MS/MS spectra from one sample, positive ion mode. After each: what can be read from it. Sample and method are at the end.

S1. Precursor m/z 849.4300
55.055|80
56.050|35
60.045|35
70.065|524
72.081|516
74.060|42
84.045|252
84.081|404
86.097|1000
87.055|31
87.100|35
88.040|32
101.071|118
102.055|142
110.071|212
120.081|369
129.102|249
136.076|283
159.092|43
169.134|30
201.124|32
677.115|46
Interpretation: By mass alone: 120.081 C8H10N+, 110.071 C5H8N3+, 102.055 C4H8NO2+, 101.071 C4H9N2O+, 86.097 C5H12N+, 84.081 C5H10N+, 84.045 C4H6NO+, 72.081 C4H10N+, 70.065 C4H8N+, 55.055 C4H7+. Possible markers: 120.081 (phenylalanine immonium), 110.071 (histidine immonium), 86.097 (leucine or isoleucine immonium). tR 306 s.

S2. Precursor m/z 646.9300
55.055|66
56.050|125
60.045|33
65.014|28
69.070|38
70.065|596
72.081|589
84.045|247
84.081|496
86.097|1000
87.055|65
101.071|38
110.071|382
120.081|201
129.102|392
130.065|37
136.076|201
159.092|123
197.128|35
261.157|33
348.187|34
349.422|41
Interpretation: By mass alone: 159.092 C10H11N2+, 136.076 C8H10NO+, 120.081 C8H10N+, 110.071 C5H8N3+, 87.055 C3H7N2O+, 86.097 C5H12N+, 84.081 C5H10N+, 84.045 C4H6NO+, 72.081 C4H10N+, 70.065 C4H8N+, 56.050 C3H6N+, 55.055 C4H7+. Possible markers: 136.076 (tyrosine immonium), 120.081 (phenylalanine immonium), 110.071 (histidine immonium). tR 258 s.

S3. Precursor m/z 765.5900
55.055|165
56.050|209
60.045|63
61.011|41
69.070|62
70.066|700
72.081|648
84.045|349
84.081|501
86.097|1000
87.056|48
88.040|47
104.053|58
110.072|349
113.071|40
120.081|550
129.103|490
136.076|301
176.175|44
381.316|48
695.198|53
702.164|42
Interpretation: By mass alone: 136.076 C8H10NO+, 129.103 C6H13N2O+, 120.081 C8H10N+, 86.097 C5H12N+, 84.081 C5H10N+, 84.045 C4H6NO+, 72.081 C4H10N+, 70.066 C4H8N+, 69.070 C5H9+, 60.045 C2H6NO+, 56.050 C3H6N+, 55.055 C4H7+. Possible markers: 136.076 (tyrosine immonium), 120.081 (phenylalanine immonium), 86.097 (leucine or isoleucine immonium). tR 319 s.

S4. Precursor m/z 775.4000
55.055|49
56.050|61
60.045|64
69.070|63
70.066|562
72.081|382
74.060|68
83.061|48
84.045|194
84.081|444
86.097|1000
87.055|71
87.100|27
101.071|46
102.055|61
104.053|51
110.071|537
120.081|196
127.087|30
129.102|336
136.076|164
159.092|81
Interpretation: By mass alone: 159.092 C10H11N2+, 136.076 C8H10NO+, 120.081 C8H10N+, 110.071 C5H8N3+, 102.055 C4H8NO2+, 87.055 C3H7N2O+, 86.097 C5H12N+, 84.081 C5H10N+, 84.045 C4H6NO+, 74.060 C3H8NO+, 72.081 C4H10N+, 70.066 C4H8N+, 69.070 C5H9+, 60.045 C2H6NO+, 56.050 C3H6N+. Possible markers: 136.076 (tyrosine immonium), 120.081 (phenylalanine immonium), 110.071 (histidine immonium). tR 242 s.

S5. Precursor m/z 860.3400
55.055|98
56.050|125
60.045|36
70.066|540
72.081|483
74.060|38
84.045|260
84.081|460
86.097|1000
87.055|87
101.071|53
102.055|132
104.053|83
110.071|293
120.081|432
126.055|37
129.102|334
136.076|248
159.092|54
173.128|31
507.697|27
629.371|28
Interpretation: By mass alone: 159.092 C10H11N2+, 120.081 C8H10N+, 110.071 C5H8N3+, 102.055 C4H8NO2+, 101.071 C4H9N2O+, 87.055 C3H7N2O+, 86.097 C5H12N+, 84.081 C5H10N+, 84.045 C4H6NO+, 72.081 C4H10N+, 70.066 C4H8N+, 56.050 C3H6N+, 55.055 C4H7+. Possible markers: 120.081 (phenylalanine immonium), 110.071 (histidine immonium), 86.097 (leucine or isoleucine immonium). tR 311 s.

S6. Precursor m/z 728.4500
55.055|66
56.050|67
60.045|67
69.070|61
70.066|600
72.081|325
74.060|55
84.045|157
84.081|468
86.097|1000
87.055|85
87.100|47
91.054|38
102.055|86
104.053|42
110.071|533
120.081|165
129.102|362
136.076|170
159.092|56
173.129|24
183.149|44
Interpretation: By mass alone: 159.092 C10H11N2+, 136.076 C8H10NO+, 120.081 C8H10N+, 110.071 C5H8N3+, 102.055 C4H8NO2+, 87.055 C3H7N2O+, 86.097 C5H12N+, 84.081 C5H10N+, 84.045 C4H6NO+, 74.060 C3H8NO+, 72.081 C4H10N+, 70.066 C4H8N+, 69.070 C5H9+, 60.045 C2H6NO+, 56.050 C3H6N+, 55.055 C4H7+. Possible markers: 136.076 (tyrosine immonium), 120.081 (phenylalanine immonium), 110.071 (histidine immonium). tR 260 s.

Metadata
Species: Mus musculus
Instrument: Q Exactive
Study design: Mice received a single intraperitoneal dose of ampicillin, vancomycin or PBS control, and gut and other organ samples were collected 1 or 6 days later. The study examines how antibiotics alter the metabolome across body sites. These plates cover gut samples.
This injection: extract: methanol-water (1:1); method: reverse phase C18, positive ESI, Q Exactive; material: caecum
Title: ABX 3D Mouse Plates 1-16
Tags: 3DMouse
